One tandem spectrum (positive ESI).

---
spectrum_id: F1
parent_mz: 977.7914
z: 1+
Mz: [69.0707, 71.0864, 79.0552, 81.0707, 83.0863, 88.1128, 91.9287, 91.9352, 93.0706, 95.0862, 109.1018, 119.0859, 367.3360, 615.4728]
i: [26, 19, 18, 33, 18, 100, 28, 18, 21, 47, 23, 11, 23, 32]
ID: Low-mass fragments fit 119.0859 C9H11+, 109.1018 C8H13+, 95.0862 C7H11+, 93.0706 C7H9+, 88.1128 C5H14N+, 83.0863 C6H11+, 81.0707 C6H9+, 79.0552 C6H7+, 71.0864 C5H11+, 69.0707 C5H9+. RT = 14.7 min

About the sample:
Source: Homo sapiens
MS platform: Q-Exactive
Preparation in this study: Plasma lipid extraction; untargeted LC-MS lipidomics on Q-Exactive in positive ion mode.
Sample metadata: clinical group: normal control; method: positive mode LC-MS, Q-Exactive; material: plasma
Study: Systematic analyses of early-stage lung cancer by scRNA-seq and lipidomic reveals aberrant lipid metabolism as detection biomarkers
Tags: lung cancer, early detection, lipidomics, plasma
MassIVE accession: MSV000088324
